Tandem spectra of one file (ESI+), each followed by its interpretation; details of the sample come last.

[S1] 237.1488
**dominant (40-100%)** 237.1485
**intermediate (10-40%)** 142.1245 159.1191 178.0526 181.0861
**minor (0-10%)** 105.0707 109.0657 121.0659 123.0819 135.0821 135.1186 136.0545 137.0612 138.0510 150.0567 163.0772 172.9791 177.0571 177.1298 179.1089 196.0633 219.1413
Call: Precursor loses C4H8 to 181.0861. C14H21O3+; most likely C14H20O3 as [M+H]+. No structure assigned. Retention time: 199 s.

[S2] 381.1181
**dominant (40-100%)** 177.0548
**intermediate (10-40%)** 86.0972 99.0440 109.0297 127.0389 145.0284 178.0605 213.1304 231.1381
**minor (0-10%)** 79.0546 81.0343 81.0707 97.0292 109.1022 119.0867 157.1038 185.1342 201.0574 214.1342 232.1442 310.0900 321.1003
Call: By mass alone: 97.0292 C5H5O2+, 86.0972 C5H12N+. No formula scored well. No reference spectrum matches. Retention time: 204 s.

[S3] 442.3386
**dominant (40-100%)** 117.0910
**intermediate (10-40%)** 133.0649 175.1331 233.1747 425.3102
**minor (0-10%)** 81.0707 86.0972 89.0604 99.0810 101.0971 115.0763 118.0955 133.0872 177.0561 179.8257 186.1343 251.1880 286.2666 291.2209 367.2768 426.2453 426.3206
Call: Precursor loses NH3 to 425.3102. [M+NH4]+ of C21H44O8, probably PPG (7), CC(O)COC(C)COC(C)COC(C)COC(C)COC(C)COC(C)CO. Class: Organooxygen compounds. (p = 0.74). Retention time: 211 s.
Chance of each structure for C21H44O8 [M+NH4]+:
PPG (7), CC(O)COC(C)COC(C)COC(C)COC(C)COC(C)COC(C)CO, p=0.74
CC(O)COCC(C)OCC(C)OCC(C)OCC(C)OCC(C)OCC(C)O, p=0.04
not listed, p=0.22

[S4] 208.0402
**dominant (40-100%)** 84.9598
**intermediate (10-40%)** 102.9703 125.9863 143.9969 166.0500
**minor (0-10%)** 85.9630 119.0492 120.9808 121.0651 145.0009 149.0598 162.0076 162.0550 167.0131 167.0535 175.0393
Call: Likely calcium adduct ion: CaC7H10N3O2+. (p = 0.80). Retention time: 221 s.

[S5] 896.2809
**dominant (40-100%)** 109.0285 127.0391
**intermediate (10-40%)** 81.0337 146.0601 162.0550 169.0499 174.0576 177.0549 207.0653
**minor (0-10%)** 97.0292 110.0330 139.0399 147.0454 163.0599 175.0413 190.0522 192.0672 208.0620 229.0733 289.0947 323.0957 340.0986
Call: Ion formula probably C40H50NO22+. Class: Carboxylic acids and derivatives. (p = 0.82). Retention time: 217 s.

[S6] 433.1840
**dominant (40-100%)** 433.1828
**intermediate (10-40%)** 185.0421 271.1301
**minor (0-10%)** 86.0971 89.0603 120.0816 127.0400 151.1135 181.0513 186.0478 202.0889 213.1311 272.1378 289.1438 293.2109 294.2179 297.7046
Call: Precursor loses C6H10O5 to 271.1301. Ion formula probably C21H30NaO8+. (p = 0.51). Retention time: 196 s.

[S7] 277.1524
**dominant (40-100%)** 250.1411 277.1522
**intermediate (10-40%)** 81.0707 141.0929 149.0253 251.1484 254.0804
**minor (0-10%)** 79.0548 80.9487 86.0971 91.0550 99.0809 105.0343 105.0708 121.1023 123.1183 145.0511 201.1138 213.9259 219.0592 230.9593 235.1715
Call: Precursor loses HCN to 250.1411. By mass alone: 105.0708 C8H9+, 91.0550 C7H7+, 86.0971 C5H12N+, 81.0707 C6H9+. No formula scored well. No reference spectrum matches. Retention time: 218 s.

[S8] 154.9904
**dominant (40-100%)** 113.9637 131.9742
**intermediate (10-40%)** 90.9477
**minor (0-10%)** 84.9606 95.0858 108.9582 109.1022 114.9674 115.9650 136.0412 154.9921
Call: Reads as inorganic or metal-containing ion. (p = 0.80). Retention time: 197 s.

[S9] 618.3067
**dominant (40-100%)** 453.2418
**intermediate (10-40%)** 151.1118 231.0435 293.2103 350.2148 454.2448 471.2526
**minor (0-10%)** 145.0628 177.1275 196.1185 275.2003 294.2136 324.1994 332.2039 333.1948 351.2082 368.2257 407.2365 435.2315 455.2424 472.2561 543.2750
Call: Ion formula probably C28H48N3O10S+. (p = 0.67). Retention time: 213 s.
Chance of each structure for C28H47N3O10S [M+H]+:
CCCCCC(O)C(C=CC(=O)CCCCCCCC(=O)O)SCC(NC(=O)CCC(N)C(=O)O)C(=O)NCC(=O)O (in silico), p=0.13
not listed, p=0.87

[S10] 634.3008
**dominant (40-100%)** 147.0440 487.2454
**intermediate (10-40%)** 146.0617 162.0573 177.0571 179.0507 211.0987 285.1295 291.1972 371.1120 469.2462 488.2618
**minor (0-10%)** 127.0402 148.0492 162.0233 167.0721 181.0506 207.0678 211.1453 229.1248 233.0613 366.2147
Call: C28H48N3O11S+; most likely C28H47N3O11S as [M+H]+. No structure assigned. Class: Carboxylic acids and derivatives. This scan alone may not settle the call. (p = 0.75). Retention time: 208 s.

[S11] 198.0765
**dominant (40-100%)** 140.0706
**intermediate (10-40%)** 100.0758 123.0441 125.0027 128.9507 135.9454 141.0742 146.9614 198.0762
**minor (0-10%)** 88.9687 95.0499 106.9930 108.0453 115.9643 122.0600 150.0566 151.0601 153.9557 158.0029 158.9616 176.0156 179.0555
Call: Precursor loses C2H5NO2 to 123.0441. Ion formula probably C9H12NO4+. This spectrum alone may not be enough to confirm it. (p = 0.72). Retention time: 217 s.
Chance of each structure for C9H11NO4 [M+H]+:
2-hydroxy-N-(2-hydroxy-4-methoxyphenyl)acetamide, COc1ccc(NC(=O)CO)c(O)c1, p=0.11
not listed, p=0.89

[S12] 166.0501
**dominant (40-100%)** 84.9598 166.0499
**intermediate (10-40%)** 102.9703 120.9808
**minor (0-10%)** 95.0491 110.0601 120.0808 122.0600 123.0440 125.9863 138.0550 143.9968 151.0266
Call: Likely calcium adduct ion: CaC2H12N3O3+. (p = 0.59). Retention time: 202 s.

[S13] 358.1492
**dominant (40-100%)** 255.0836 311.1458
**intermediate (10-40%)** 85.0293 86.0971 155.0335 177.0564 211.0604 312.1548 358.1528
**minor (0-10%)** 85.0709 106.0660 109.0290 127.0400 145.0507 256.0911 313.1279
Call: By mass alone: 106.0660 C7H8N+, 86.0971 C5H12N+, 85.0293 C4H5O2+. Formula candidates: C14H25NNaO8+ (score 0.09, explains 97%). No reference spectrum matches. Retention time: 194 s.

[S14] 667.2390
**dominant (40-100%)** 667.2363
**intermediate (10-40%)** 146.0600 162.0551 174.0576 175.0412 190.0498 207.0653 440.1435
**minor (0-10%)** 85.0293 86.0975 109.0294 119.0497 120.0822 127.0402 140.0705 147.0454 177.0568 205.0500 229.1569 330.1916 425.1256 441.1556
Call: By mass alone: 109.0294 C6H5O2+, 86.0975 C5H12N+, 85.0293 C4H5O2+. No formula scored well. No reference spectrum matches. Retention time: 204 s.

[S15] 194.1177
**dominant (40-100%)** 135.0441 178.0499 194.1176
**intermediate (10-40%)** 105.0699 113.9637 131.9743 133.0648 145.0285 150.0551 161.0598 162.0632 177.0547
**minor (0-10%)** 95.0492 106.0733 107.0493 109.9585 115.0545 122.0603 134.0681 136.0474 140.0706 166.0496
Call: Precursor loses C3H9N to 135.0441. The ion is C11H16NO2+. Retention time: 194 s.

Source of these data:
Source: Zea mays
Instrument: Q-Exactive
Preparation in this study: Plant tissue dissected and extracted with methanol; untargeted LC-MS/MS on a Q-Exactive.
Treatment: untreated control
Extract: methanol
Material: corn plant tissue
Title: Corn-Bacillus Interaction V
